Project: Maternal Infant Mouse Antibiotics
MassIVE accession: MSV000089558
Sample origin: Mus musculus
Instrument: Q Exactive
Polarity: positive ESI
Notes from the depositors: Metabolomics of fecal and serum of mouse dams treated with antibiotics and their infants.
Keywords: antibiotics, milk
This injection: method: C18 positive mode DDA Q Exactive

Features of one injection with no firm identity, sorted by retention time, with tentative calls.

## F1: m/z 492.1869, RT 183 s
**Tall, >30%** 133.0649 [C9H9O+]; 299.1279 [C18H19O4+]; 281.1175 [C18H17O3+]; 107.0492 [C7H7O+]
**Medium, 10-30%** 263.1069 [C18H15O2+]; 300.1310; 149.0599 [C9H9O2+]; 282.1209
**Short, <10%** 108.0524; 245.0964 [C18H13O+]; 134.0680; 264.1109; 145.0649 [C10H9O+]; 85.0286; 235.1119; 159.0805; 235.8549; 90.9767; 121.9688; 82.0185; 73.0039; 77.0323
Assignment: [M+NH4]+ of C24H26O10; a weak lead is Enterolactone 3''-glucuronide, O=C1OCC(Cc2cccc(OC3OC(C(=O)O)C(O)C(O)C3O)c2)C1Cc1cccc(O)c1 or something close to it. Likely class: Lignan glycosides. (p = 0.52).
Possible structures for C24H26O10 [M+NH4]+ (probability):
26% Enterolactone 3''-glucuronide, O=C1OCC(Cc2cccc(OC3OC(C(=O)O)C(O)C(O)C3O)c2)C1Cc1cccc(O)c1
24% Enterolactone 3'-glucuronide, O=C1OCC(Cc2cccc(O)c2)C1Cc1cccc(OC2OC(C(=O)O)C(O)C(O)C2O)c1
50% other

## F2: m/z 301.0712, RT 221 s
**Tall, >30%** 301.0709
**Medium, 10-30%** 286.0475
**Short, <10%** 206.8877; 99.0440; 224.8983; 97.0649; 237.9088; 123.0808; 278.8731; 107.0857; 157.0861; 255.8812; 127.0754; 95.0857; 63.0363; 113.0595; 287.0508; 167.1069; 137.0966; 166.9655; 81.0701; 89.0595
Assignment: The ion is C16H13O6+.

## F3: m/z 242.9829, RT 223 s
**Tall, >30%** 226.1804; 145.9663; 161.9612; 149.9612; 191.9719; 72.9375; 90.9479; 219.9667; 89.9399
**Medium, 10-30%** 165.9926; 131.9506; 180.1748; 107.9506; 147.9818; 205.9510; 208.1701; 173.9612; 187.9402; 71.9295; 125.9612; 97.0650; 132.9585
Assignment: Reads as inorganic or metal-containing ion. (p = 0.80)

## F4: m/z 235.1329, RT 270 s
**Tall, >30%** 57.0704 [C4H9+]; 235.1330 [precursor]; 213.9228; 179.0705 [C10H11O3+]
**Medium, 10-30%** 183.9122; 55.9349; 172.9777; 201.9226; 73.0287 [C3H5O2+]; 105.0335 [C7H5O+]; 169.9333; 217.1225 [C14H17O2+]; 231.9335; 161.0600 [C10H9O2+]
**Short, <10%** 180.0738; 115.9642; 177.0549 [C10H9O3+]; 217.1077; 97.0649 [C6H9O+]; 185.9281; 203.9393; 101.0598 [C5H9O2+]
Assignment: Likely formula C14H18O3 ([M+H]+, ion C14H19O3+). (p = 0.85).
Possible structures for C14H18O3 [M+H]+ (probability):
10% 1-[4-(1,3-dioxolan-2-yl)phenyl]-2,2-dimethylpropan-1-one, CC(C)(C)C(=O)c1ccc(C2OCCO2)cc1
90% other

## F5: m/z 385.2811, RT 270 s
**Tall, >30%** 143.1181 [C7H15N2O+]; 285.2287 [C14H29N4O2+]
**Medium, 10-30%** 286.2318
**Short, <10%** 126.0917 [C7H12NO+]; 90.9766; 346.1075; 145.8927; 100.1125; 335.0867; 308.8671; 90.8634; 112.1395; 110.8776; 213.9100; 91.9960
Assignment: Best ion formula, uncertain: C19H37N4O4+. (p = 0.57).
Possible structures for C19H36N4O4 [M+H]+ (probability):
17% CC(C)(C)OC(=O)NCCCCCCNC(=O)NCCCCCCN=C=O (in silico)
83% other

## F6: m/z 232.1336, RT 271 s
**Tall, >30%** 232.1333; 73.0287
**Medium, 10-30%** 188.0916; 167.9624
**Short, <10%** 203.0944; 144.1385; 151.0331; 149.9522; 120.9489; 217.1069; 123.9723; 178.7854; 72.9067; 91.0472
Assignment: [M+H]+ of C14H17NO2; a weak lead is 7-Diethylamino-4-methylcoumarin, CCN(CC)c1ccc2c(C)cc(=O)oc2c1 or something close to it.

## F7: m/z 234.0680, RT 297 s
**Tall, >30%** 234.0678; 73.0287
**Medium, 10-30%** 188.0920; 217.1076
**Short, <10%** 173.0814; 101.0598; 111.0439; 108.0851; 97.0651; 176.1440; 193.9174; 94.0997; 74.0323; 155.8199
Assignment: Fragments with one fitting formula: 173.0814 C8H13O4+.

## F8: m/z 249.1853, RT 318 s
**Tall, >30%** 249.1854 [precursor]; 193.1226 [C12H17O2+ (piece *c1cc(C(C)=O)cc(C(C)(C)C)c1O)]
**Medium, 10-30%** 57.0705 [C4H9+ (piece *C(C)(C)C)]
**Short, <10%** 133.0650 [C9H9O+]; 137.0601 [C8H9O2+]; 194.1254; 138.0551; 208.9440; 226.9547; 204.9289; 191.0704; 124.0872; 125.0906; 227.9450; 133.1145; 89.9325; 62.9858; 231.0473; 119.0239; 226.9254
Assignment: Likely 3',5'-Bis(tert-butyl)-4'-hydroxyacetophenone, CC(=O)c1cc(C(C)(C)C)c(O)c(C(C)(C)C)c1 (C16H24O2, [M+H]+). This scan alone may not settle the call. (p = 0.71).
Possible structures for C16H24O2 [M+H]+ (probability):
71% 3',5'-Bis(tert-butyl)-4'-hydroxyacetophenone, CC(=O)c1cc(C(C)(C)C)c(O)c(C(C)(C)C)c1
3% 1-(3,5-ditert-butyl-2-hydroxyphenyl)ethanone, CC(=O)c1cc(C(C)(C)C)cc(C(C)(C)C)c1O
3% 7-tert-butyl-2,2,8-trimethyl-3,4-dihydrochromen-6-ol, Cc1c2c(cc(O)c1C(C)(C)C)CCC(C)(C)O2
23% other

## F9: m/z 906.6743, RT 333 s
**Tall, >30%** 59.0497 [C3H7O+]
**Medium, 10-30%** 117.0912 [C6H13O2+]; 115.0755 [C6H11O2+]; 57.0341 [C3H5O+]
**Short, <10%** 308.1407; 775.6079; 475.3248; 265.7994; 136.9350; 96.0852; 465.3027; 87.0775; 72.9477; 51.0648
Assignment: Likely CC(O)COC(C)COC(C)COC(C)COC(C)COC(C)COC(C)COC(C)COC(C)COC(C)COC(C)COC(C)COC(C)COC(C)COC(C)CO (C45H92O16, [M+NH4]+). Likely class: Organooxygen compounds. (p = 0.74).
Possible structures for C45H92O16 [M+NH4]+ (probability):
74% CC(O)COC(C)COC(C)COC(C)COC(C)COC(C)COC(C)COC(C)COC(C)COC(C)COC(C)COC(C)COC(C)COC(C)COC(C)CO
26% other

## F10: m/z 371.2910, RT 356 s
**Tall, >30%** 182.1178 [C10H16NO2+]; 155.1069 [C9H15O2+]
**Medium, 10-30%** 183.1210
**Short, <10%** 71.0859 [C5H11+]; 137.0963 [C9H13O+]; 57.0705 [C4H9+]; 259.0579; 223.1159; 97.0649 [C6H9O+]; 90.9767; 282.2793; 156.1104; 195.1212; 184.8894; 107.0857; 221.1179; 136.1123; 69.0703
Assignment: Best ion formula, uncertain: C20H39N2O4+. (p = 0.88)

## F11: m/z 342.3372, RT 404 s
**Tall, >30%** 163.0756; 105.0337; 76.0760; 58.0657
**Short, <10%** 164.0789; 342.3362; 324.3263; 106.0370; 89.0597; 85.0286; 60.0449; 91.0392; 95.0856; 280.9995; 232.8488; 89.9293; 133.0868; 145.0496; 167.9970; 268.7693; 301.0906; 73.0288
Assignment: Likely formula C21H43NO2 ([M+H]+, ion C21H44NO2+).

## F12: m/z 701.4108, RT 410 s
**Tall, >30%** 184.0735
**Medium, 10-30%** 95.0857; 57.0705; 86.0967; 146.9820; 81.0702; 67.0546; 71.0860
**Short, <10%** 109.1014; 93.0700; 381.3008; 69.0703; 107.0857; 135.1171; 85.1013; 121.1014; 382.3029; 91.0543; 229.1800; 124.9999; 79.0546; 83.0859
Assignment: Fragments with one fitting formula: 135.1171 C10H15+, 121.1014 C9H13+, 109.1014 C8H13+, 107.0857 C8H11+, 95.0857 C7H11+, 93.0700 C7H9+, 86.0967 C5H12N+, 85.1013 C6H13+, 81.0702 C6H9+, 71.0860 C5H11+, 69.0703 C5H9+, 67.0546 C5H7+, 57.0705 C4H9+.

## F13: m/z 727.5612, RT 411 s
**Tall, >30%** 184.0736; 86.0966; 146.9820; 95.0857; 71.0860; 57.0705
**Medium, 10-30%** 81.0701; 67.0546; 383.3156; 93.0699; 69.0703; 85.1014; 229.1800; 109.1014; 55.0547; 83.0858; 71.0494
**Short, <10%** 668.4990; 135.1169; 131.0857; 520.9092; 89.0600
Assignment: Fragments with one fitting formula: 135.1169 C10H15+, 131.0857 C10H11+, 109.1014 C8H13+, 95.0857 C7H11+, 93.0699 C7H9+, 89.0600 C4H9O2+, 86.0966 C5H12N+, 85.1014 C6H13+, 83.0858 C6H11+, 81.0701 C6H9+, 71.0860 C5H11+, 71.0494 C4H7O+, 69.0703 C5H9+, 67.0546 C5H7+, 57.0705 C4H9+, 55.0547 C4H7+.

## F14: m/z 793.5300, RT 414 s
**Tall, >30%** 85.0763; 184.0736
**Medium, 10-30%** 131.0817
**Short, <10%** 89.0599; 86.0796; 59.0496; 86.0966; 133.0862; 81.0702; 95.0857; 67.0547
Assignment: Fragments with one fitting formula: 131.0817 C5H11N2O2+, 85.0763 C4H9N2+.

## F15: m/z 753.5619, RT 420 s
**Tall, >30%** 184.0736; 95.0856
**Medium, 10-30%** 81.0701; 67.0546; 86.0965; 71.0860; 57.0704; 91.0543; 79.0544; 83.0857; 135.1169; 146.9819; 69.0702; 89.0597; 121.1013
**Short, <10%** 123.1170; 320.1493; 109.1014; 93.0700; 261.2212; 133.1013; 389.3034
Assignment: Fragments with one fitting formula: 135.1169 C10H15+, 133.1013 C10H13+, 123.1170 C9H15+, 121.1013 C9H13+, 109.1014 C8H13+, 95.0856 C7H11+, 93.0700 C7H9+, 91.0543 C7H7+, 89.0597 C4H9O2+, 86.0965 C5H12N+, 83.0857 C6H11+, 81.0701 C6H9+, 79.0544 C6H7+, 71.0860 C5H11+, 69.0702 C5H9+, 67.0546 C5H7+, 57.0704 C4H9+. Possible markers: 91.0543 (benzyl or tropylium).

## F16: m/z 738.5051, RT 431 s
**Tall, >30%** 184.0735; 164.0085 [C2H8NNaO4P+]; 120.9663; 74.0967 [C4H12N+]; 186.0775; 185.0769
**Medium, 10-30%** 95.0856 [C7H11+]; 109.1013 [C8H13+]; 81.0701 [C6H9+]; 86.0966 [C5H12N+]; 239.0560; 67.0546 [C5H7+]; 97.1013 [C7H13+]; 71.0858 [C5H11+]; 57.0704 [C4H9+]; 119.0859 [C9H11+]; 75.1001
**Short, <10%** 124.9999; 59.0497 [C3H7O+]; 417.2992; 254.9100; 651.1763
Assignment: Best ion formula, uncertain: C39H74NNaO8P+. Likely class: Glycerophospholipids. (p = 0.80)

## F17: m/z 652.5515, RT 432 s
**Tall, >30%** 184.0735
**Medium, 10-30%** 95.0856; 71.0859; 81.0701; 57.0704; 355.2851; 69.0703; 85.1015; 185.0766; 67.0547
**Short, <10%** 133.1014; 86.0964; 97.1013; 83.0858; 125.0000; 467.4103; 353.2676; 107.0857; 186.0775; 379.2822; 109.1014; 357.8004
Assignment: Fragments with one fitting formula: 133.1014 C10H13+, 109.1014 C8H13+, 107.0857 C8H11+, 97.1013 C7H13+, 95.0856 C7H11+, 86.0964 C5H12N+, 85.1015 C6H13+, 83.0858 C6H11+, 81.0701 C6H9+, 71.0859 C5H11+, 69.0703 C5H9+, 67.0547 C5H7+, 57.0704 C4H9+.

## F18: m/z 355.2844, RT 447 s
**Tall, >30%** 57.0704 [C4H9+]; 355.2847 [precursor]; 127.1119 [C8H15O+]; 71.0859 [C5H11+]
**Medium, 10-30%** 95.0857 [C7H11+]; 81.0701 [C6H9+]; 155.1432 [C10H19O+]; 85.1014 [C6H13+]; 109.1014 [C8H13+]; 67.0546 [C5H7+]
**Short, <10%** 137.1326 [C10H17+]; 58.0738; 128.1152; 156.1465; 69.0703
Assignment: The ion is C21H39O4+. (p = 1.00)

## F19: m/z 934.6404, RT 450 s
**Tall, >30%** 219.1746 [C15H23O+]; 163.1119 [C11H15O+]; 415.1755 [C23H27O7+]; 149.0599 [C9H9O2+]; 107.0492 [C7H7O+]; 83.0493 [C5H7O+]
**Medium, 10-30%** 471.2383 [C27H35O7+]; 259.1699 [C17H23O2+]; 527.3002 [C31H43O7+]; 220.1779; 205.1228 [C13H17O2+]; 374.1595 [C20H24NO6+]; 416.1788; 392.1711 [C20H26NO7+]
**Short, <10%** 267.1230 [C14H19O5+]; 260.1729; 528.3027; 164.1154; 159.0805 [C11H11O+]; 330.1709 [C19H24NO4+]; 323.1863 [C18H27O5+]; 201.0912 [C13H13O2+]
Assignment: Tentatively CC(C)(C)c1cc(CCC(=O)OCC(CO)(COC(=O)CCc2cc(C(C)(C)C)c(O)c(C(C)(C)C)c2)COC(=O)CCc2cc(C(C)(C)C)c(O)c(C(C)(C)C)c2)cc(C(C)(C)C)c1O (C56H84O10, [M+NH4]+). Likely class: Benzene and substituted derivatives. (p = 0.67).
Possible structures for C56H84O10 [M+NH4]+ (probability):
67% CC(C)(C)c1cc(CCC(=O)OCC(CO)(COC(=O)CCc2cc(C(C)(C)C)c(O)c(C(C)(C)C)c2)COC(=O)CCc2cc(C(C)(C)C)c(O)c(C(C)(C)C)c2)cc(C(C)(C)C)c1O
33% other

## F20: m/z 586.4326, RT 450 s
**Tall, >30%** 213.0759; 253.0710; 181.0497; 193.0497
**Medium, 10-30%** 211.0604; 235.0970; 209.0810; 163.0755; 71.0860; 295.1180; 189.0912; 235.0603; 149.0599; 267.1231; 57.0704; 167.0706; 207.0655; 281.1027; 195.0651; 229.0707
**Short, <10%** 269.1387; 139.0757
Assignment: Fragments with one fitting formula: 167.0706 C9H11O3+, 139.0757 C8H11O2+, 71.0860 C5H11+, 57.0704 C4H9+.

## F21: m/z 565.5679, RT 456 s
**Tall, >30%** 282.2795 [C18H36NO+]; 310.3111 [C20H40NO+]; 309.3268 [C20H41N2+]
**Medium, 10-30%** 281.2950 [C18H37N2+]; 283.2830; 299.3061 [C18H39N2O+]; 327.3374 [C20H43N2O+]; 311.3150
**Short, <10%** 300.3097; 493.8973; 328.3401; 208.9135; 460.8168; 350.8785; 187.9794; 299.3423 [C19H43N2+]; 61.0766; 127.9718; 50.9680
Assignment: [M+H]+ of C36H72N2O2; probably N-[2-(hexadecanoylamino)ethyl]octadecanamide, CCCCCCCCCCCCCCCCCC(=O)NCCNC(=O)CCCCCCCCCCCCCCC or a near isomer. Likely class: Fatty Acyls. (p = 0.73).
Possible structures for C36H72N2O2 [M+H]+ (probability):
73% N-[2-(hexadecanoylamino)ethyl]octadecanamide, CCCCCCCCCCCCCCCCCC(=O)NCCNC(=O)CCCCCCCCCCCCCCC
27% other

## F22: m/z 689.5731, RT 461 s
**Tall, >30%** 95.0857 [C7H11+]; 81.0701 [C6H9+]; 261.2217 [C18H29O+]; 71.0859 [C5H11+]; 411.3471 [C25H47O4+]; 57.0704 [C4H9+]; 85.1014 [C6H13+]; 67.0547 [C5H7+]; 109.1014 [C8H13+]; 121.1013 [C9H13+]
**Medium, 10-30%** 243.2114 [C18H27+]; 107.0857 [C8H11+]; 155.1432 [C10H19O+]; 93.0701 [C7H9+]; 79.0545 [C6H7+]; 83.0857 [C6H11+]; 135.1169 [C10H15+]; 149.1327 [C11H17+]; 123.1169 [C9H15+]; 412.3516; 159.1171 [C12H15+]; 69.0703 [C5H9+]
Assignment: Best ion formula, uncertain: C43H77O6+. (p = 0.55)
